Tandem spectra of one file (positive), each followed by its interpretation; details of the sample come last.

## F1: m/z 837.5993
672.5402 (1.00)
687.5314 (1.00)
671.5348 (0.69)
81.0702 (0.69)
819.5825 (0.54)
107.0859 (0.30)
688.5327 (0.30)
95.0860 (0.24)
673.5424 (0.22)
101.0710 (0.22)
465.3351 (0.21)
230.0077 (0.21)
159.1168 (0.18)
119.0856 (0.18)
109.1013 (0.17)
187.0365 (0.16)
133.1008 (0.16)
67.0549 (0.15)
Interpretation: By mass alone: 119.0856 C9H11+, 109.1013 C8H13+, 107.0859 C8H11+, 101.0710 C4H9N2O+, 95.0860 C7H11+, 81.0702 C6H9+, 67.0549 C5H7+. Retention time: 8.7 min.

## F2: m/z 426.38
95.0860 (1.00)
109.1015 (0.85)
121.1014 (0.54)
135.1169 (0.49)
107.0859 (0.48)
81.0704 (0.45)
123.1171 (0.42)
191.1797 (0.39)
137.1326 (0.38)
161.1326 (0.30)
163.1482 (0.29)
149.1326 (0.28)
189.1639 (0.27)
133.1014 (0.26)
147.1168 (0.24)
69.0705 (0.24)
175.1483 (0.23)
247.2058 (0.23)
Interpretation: By mass alone: 163.1482 C12H19+, 137.1326 C10H17+, 109.1015 C8H13+, 107.0859 C8H11+, 95.0860 C7H11+, 81.0704 C6H9+, 69.0705 C5H9+. Retention time: 8.7 min.

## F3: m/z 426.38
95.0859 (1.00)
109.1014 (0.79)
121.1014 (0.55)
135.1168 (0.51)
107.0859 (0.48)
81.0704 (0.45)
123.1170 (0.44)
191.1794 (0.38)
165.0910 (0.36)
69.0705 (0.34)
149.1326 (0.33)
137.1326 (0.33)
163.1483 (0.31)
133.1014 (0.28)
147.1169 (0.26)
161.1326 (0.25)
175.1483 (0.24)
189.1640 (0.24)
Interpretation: By mass alone: 163.1483 C12H19+, 137.1326 C10H17+, 109.1014 C8H13+, 107.0859 C8H11+, 95.0859 C7H11+, 81.0704 C6H9+, 69.0705 C5H9+. Retention time: 8.8 min.

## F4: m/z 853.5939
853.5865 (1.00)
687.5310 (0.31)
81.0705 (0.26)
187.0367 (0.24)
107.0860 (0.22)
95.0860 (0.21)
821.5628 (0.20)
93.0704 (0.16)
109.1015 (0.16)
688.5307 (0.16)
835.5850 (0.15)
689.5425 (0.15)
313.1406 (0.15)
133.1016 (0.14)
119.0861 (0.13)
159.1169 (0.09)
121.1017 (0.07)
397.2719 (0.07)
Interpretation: By mass alone: 119.0861 C9H11+, 109.1015 C8H13+, 107.0860 C8H11+, 95.0860 C7H11+, 93.0704 C7H9+, 81.0705 C6H9+. Retention time: 8.7 min.

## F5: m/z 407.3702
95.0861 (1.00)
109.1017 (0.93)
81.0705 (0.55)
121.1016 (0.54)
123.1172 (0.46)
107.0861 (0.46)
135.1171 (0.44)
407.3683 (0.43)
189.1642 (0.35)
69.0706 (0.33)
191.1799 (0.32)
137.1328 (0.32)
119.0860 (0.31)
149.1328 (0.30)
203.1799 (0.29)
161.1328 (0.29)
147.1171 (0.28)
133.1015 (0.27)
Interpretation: By mass alone: 137.1328 C10H17+, 119.0860 C9H11+, 109.1017 C8H13+, 107.0861 C8H11+, 95.0861 C7H11+, 81.0705 C6H9+. Retention time: 8.7 min.

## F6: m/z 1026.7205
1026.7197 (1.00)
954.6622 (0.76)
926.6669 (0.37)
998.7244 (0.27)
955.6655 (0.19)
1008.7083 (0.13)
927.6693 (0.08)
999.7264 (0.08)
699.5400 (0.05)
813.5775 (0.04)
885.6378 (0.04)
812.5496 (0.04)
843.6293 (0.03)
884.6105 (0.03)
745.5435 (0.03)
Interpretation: Unassigned. Retention time: 8.8 min.

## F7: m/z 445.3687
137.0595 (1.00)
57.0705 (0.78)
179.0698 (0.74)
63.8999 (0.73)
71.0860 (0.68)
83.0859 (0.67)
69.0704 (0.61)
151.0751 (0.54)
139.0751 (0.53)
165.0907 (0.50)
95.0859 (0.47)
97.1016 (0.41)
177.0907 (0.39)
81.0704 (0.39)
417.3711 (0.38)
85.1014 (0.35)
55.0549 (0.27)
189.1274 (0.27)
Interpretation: By mass alone: 97.1016 C7H13+, 95.0859 C7H11+, 85.1014 C6H13+, 83.0859 C6H11+, 81.0704 C6H9+, 71.0860 C5H11+, 69.0704 C5H9+, 57.0705 C4H9+. Retention time: 8.8 min.

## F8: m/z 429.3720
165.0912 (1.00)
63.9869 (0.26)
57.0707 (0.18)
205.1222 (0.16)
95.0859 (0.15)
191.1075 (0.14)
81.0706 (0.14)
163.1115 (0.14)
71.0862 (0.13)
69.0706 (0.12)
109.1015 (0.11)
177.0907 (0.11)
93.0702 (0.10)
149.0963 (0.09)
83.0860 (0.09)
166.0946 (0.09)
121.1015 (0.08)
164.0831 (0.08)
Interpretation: By mass alone: 163.1115 C11H15O+, 149.0963 C10H13O+, 109.1015 C8H13+, 95.0859 C7H11+, 93.0702 C7H9+, 83.0860 C6H11+, 71.0862 C5H11+, 69.0706 C5H9+. Retention time: 8.8 min.

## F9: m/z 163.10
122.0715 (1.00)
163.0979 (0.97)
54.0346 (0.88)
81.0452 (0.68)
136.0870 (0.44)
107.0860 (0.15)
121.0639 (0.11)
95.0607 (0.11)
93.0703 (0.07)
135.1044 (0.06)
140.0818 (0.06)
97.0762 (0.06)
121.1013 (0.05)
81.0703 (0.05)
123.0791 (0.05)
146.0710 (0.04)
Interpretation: By mass alone: 122.0715 C6H8N3+, 107.0860 C8H11+, 95.0607 C5H7N2+, 93.0703 C7H9+, 81.0452 C4H5N2+. Retention time: 8.8 min.

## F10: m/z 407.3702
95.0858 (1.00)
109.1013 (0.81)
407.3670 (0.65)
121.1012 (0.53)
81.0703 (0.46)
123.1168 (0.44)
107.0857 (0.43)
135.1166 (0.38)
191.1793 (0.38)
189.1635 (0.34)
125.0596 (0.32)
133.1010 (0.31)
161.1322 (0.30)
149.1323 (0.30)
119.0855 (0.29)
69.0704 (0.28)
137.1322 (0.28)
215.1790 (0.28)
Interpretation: By mass alone: 137.1322 C10H17+, 125.0596 C7H9O2+, 119.0855 C9H11+, 109.1013 C8H13+, 107.0857 C8H11+, 95.0858 C7H11+, 81.0703 C6H9+, 69.0704 C5H9+. Retention time: 8.7 min.

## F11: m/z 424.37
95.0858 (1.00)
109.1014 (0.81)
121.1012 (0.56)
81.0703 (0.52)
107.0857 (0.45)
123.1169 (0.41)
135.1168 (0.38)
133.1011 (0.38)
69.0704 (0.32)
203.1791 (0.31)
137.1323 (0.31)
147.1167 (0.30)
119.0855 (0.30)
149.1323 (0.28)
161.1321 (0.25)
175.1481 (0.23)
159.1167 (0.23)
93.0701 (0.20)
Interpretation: By mass alone: 137.1323 C10H17+, 119.0855 C9H11+, 109.1014 C8H13+, 107.0857 C8H11+, 95.0858 C7H11+, 93.0701 C7H9+, 81.0703 C6H9+, 69.0704 C5H9+. Retention time: 8.9 min.

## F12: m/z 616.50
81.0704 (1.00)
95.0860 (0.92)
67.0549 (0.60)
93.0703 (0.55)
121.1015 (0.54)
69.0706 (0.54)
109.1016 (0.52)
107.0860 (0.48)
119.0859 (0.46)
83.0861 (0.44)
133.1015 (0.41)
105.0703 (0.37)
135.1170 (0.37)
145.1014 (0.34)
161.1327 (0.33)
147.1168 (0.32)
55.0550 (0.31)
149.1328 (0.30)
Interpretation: Ion formula probably C39H67O5+. Retention time: 8.8 min.

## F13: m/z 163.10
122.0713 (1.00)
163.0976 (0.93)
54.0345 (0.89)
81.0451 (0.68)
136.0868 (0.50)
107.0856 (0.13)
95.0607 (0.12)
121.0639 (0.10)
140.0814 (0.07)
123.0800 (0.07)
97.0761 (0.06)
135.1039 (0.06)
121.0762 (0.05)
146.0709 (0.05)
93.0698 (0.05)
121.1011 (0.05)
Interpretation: By mass alone: 107.0856 C8H11+, 95.0607 C5H7N2+, 81.0451 C4H5N2+, 54.0345 C3H4N+. Retention time: 8.8 min.

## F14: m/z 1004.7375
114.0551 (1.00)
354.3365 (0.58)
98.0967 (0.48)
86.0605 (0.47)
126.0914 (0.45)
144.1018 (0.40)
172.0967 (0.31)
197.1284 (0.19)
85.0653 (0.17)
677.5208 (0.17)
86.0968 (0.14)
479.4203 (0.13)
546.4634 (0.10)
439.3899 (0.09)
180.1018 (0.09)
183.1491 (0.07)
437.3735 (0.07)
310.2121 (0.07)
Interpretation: By mass alone: 172.0967 C8H14NO3+, 144.1018 C7H14NO2+, 126.0914 C7H12NO+, 114.0551 C5H8NO2+, 98.0967 C6H12N+, 86.0968 C5H12N+, 86.0605 C4H8NO+, 85.0653 C5H9O+. Retention time: 8.8 min.

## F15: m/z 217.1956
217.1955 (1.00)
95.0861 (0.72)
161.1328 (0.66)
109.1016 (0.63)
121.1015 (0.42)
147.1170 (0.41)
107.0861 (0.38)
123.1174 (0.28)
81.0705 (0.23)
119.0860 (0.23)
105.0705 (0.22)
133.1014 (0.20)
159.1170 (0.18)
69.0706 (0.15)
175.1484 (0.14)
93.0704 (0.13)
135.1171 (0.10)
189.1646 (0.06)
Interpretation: Possibly a dimer of the ion at 109.1016. By mass alone: 119.0860 C9H11+, 109.1016 C8H13+, 107.0861 C8H11+, 105.0705 C8H9+, 95.0861 C7H11+, 93.0704 C7H9+, 81.0705 C6H9+. Retention time: 8.7 min.

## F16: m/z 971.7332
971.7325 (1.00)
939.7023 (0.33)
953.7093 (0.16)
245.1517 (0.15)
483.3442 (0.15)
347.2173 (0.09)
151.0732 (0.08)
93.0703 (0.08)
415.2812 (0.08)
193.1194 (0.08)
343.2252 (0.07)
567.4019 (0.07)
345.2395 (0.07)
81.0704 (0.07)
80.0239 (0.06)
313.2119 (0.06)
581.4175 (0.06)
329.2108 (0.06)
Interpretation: By mass alone: 93.0703 C7H9+, 81.0704 C6H9+, 80.0239 C3H2N3+. Retention time: 8.7 min.

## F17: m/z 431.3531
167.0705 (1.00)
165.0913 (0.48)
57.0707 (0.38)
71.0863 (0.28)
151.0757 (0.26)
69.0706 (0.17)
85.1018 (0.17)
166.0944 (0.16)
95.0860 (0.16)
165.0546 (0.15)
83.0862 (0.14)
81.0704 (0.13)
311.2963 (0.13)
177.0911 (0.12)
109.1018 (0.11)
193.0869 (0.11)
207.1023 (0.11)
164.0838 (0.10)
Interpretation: By mass alone: 165.0913 C10H13O2+, 151.0757 C9H11O2+, 109.1018 C8H13+, 95.0860 C7H11+, 85.1018 C6H13+, 83.0862 C6H11+, 81.0704 C6H9+. Retention time: 8.8 min.

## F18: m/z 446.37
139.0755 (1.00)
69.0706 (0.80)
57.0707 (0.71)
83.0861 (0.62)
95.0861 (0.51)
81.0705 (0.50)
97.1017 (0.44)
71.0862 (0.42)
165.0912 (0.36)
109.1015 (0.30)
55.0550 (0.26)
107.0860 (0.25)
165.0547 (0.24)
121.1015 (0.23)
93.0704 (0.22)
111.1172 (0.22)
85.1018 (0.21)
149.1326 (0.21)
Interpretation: Ion formula probably C29H49O3+. What was isolated is the M+1 isotope of that ion. Confidence 0.54. Retention time: 8.7 min.

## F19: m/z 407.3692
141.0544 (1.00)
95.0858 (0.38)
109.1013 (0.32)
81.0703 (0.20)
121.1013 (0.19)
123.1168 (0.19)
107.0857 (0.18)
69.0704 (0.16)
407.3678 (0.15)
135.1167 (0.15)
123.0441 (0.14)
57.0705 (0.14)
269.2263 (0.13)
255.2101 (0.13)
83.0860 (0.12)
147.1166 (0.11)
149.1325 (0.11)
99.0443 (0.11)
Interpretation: By mass alone: 141.0544 C7H9O3+, 123.0441 C7H7O2+, 109.1013 C8H13+, 107.0857 C8H11+, 99.0443 C5H7O2+, 95.0858 C7H11+, 83.0860 C6H11+, 81.0703 C6H9+, 69.0704 C5H9+, 57.0705 C4H9+. Retention time: 8.7 min.

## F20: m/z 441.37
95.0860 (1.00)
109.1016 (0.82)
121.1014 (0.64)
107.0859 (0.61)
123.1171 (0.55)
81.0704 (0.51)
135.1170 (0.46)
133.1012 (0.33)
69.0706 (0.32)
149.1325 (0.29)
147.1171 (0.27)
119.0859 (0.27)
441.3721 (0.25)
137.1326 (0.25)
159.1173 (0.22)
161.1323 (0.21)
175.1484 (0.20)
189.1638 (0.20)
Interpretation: By mass alone: 137.1326 C10H17+, 119.0859 C9H11+, 109.1016 C8H13+, 107.0859 C8H11+, 95.0860 C7H11+, 81.0704 C6H9+. Retention time: 8.7 min.

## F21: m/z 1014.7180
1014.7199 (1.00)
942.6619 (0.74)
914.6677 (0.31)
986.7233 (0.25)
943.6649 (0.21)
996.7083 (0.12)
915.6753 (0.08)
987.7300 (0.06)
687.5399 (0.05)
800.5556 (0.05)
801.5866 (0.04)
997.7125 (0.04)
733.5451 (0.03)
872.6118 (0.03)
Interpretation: Unknown. Retention time: 8.8 min.

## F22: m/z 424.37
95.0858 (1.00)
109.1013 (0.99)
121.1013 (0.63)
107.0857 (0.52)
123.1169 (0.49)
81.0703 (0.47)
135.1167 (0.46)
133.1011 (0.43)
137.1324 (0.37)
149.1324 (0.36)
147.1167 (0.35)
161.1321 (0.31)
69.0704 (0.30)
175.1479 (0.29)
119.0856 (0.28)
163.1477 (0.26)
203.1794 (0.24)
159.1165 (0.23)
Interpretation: By mass alone: 163.1477 C12H19+, 137.1324 C10H17+, 119.0856 C9H11+, 109.1013 C8H13+, 107.0857 C8H11+, 95.0858 C7H11+, 81.0703 C6H9+, 69.0704 C5H9+. Retention time: 8.7 min.

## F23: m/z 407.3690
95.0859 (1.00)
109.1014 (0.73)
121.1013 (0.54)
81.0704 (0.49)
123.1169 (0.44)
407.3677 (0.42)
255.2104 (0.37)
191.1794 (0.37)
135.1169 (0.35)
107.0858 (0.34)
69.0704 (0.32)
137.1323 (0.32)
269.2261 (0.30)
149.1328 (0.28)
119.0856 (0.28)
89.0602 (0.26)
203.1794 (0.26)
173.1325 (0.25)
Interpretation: By mass alone: 137.1323 C10H17+, 119.0856 C9H11+, 109.1014 C8H13+, 107.0858 C8H11+, 95.0859 C7H11+, 89.0602 C4H9O2+, 81.0704 C6H9+, 69.0704 C5H9+. Retention time: 8.8 min.

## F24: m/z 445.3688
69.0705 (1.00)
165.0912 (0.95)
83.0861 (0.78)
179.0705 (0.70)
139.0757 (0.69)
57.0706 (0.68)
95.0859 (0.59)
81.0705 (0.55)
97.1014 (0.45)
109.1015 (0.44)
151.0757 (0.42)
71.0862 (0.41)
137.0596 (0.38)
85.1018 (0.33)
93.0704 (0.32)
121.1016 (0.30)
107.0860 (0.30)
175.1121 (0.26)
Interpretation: By mass alone: 151.0757 C9H11O2+, 139.0757 C8H11O2+, 109.1015 C8H13+, 107.0860 C8H11+, 97.1014 C7H13+, 95.0859 C7H11+, 93.0704 C7H9+, 85.1018 C6H13+, 83.0861 C6H11+, 81.0705 C6H9+, 71.0862 C5H11+, 69.0705 C5H9+, 57.0706 C4H9+. Retention time: 8.8 min.

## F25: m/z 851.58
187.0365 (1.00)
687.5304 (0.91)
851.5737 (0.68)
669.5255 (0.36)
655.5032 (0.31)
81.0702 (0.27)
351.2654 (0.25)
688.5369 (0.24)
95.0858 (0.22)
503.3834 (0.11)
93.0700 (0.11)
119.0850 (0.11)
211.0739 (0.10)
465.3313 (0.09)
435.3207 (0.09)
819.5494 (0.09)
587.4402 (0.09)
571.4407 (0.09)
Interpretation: By mass alone: 119.0850 C9H11+, 95.0858 C7H11+, 93.0700 C7H9+, 81.0702 C6H9+. Retention time: 8.7 min.

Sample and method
Organism or sample type: Euphorbiaceae
Acquired on: Q-Exactive Plus
Preparation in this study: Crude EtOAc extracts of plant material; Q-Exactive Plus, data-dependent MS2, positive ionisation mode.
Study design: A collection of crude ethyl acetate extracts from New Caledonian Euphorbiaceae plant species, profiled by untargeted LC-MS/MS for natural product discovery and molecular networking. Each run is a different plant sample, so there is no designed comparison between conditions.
Sample metadata: method: Q-Exactive Plus, ddMS2, positive mode; extract: ethyl acetate; material: plant crude extract; setting: New Caledonia
Dataset: New Caledonian Euphorbiaceae part1
Keywords: euphorbiaceae, new-caledonia
